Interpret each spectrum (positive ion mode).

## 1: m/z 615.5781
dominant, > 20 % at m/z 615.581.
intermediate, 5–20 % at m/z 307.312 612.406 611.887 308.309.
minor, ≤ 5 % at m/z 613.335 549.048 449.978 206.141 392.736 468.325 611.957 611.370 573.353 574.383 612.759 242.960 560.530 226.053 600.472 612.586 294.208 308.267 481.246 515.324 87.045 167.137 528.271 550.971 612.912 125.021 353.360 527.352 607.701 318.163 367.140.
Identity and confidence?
Tentative composition C38H76N2NaO2+. This ion alone may not settle the call. Retention 647 s.

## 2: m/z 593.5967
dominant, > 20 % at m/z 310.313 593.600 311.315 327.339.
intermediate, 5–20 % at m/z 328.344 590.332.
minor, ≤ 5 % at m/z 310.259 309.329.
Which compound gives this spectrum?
Composition C38H77N2O2+; not identified further. A better scan would help confirm this. Retention 651 s.

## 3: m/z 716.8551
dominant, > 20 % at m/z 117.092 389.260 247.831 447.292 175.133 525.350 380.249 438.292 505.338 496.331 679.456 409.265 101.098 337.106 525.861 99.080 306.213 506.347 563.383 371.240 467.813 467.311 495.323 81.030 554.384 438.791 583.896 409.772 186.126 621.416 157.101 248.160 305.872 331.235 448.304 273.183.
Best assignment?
Fragments with one fitting formula: 157.101 C12H13+, 117.092 C6H13O2+. Retention 652 s.

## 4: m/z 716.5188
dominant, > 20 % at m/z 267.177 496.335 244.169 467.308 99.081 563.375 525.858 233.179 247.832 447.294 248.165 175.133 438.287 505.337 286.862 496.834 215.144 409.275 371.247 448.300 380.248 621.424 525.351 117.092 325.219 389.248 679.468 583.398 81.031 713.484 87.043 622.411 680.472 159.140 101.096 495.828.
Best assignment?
Tentative composition C35H74NO13+. This spectrum alone may not be enough to confirm it. Retention 654 s.

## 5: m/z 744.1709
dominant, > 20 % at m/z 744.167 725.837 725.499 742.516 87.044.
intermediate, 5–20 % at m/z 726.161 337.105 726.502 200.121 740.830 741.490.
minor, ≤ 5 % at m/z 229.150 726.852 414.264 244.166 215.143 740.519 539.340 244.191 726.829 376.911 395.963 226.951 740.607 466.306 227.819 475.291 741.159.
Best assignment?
Neutral losses: H2O to 726.161. Fragments with one fitting formula: 87.044 C4H7O2+. Retention 654 s.

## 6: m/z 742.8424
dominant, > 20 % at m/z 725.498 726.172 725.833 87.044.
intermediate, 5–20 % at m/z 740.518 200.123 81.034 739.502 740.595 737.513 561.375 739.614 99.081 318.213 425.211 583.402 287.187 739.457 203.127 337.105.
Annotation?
Fragments with one fitting formula: 99.081 C6H11O+, 87.044 C4H7O2+, 81.034 C5H5O+. Retention 654 s.

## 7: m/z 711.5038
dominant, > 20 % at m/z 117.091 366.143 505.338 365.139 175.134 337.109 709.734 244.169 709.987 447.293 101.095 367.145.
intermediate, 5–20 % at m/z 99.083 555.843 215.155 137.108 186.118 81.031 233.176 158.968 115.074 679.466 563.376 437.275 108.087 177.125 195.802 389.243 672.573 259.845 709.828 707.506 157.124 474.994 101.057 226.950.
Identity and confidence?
Fragments with one fitting formula: 117.091 C6H13O2+. Ranked ion formulas (unconfirmed): C37H73N2NaO7P+ (score 0.08, explains 74%). Retention 656 s.

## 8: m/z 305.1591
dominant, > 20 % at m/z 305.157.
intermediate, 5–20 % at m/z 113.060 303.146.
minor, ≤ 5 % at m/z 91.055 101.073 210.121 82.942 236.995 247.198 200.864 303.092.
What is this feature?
Fragments with one fitting formula: 113.060 C6H9O2+, 91.055 C7H7+. Commonly read as 91.055 (benzyl or tropylium), though other structures fit. Retention 657 s.

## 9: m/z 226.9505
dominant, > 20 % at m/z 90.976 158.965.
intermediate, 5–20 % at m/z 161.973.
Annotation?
Likely inorganic or metal-containing ion. Confidence 0.80. Retention 659 s.

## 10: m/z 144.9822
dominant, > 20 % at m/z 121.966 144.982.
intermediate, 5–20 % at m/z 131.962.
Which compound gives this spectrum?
Likely inorganic or metal-containing ion. Confidence 0.80. Retention 661 s.

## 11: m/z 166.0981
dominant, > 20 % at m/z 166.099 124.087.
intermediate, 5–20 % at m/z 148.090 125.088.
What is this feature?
Tentative composition C8H12N3O+. A better scan would help confirm this. Confidence 0.52. Retention 661 s.
Peak formulas, by exact mass: 124.087: C6H10N3+; 166.099: C8H12N3O+ precursor

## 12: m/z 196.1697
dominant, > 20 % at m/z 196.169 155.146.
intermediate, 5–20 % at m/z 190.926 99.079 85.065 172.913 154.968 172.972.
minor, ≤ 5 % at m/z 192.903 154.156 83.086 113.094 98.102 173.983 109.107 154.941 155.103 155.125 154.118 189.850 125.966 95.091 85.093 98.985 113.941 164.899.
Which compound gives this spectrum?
Tentative composition C12H22NO+. Retention 663 s.

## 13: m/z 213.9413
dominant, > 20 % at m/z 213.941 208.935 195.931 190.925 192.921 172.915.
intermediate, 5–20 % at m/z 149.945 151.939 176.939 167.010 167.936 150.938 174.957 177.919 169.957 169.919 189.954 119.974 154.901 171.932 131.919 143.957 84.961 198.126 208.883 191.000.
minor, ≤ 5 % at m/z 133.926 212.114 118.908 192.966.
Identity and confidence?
Likely inorganic or metal-containing ion. Confidence 0.65. Retention 664 s.

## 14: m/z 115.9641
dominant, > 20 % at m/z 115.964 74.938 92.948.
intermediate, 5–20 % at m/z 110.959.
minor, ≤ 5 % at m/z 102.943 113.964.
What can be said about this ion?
Likely inorganic or metal-containing ion. Confidence 0.80. Retention 665 s.

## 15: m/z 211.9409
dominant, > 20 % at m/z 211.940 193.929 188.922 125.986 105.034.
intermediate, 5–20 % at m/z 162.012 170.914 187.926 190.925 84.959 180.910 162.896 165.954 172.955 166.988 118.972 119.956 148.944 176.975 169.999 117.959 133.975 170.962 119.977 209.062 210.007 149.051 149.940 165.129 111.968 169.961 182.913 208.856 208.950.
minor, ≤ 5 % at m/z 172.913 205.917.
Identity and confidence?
Likely inorganic or metal-containing ion. Confidence 0.65. Retention 667 s.

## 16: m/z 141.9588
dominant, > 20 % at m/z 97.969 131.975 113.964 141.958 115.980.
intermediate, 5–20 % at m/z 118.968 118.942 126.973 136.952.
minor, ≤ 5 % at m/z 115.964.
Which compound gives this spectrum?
Likely inorganic or metal-containing ion. Confidence 0.80. Retention 667 s.

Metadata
Source: Homo sapiens
MS platform: maXis
This injection: material: feces
Project: Danone fermentation study
MassIVE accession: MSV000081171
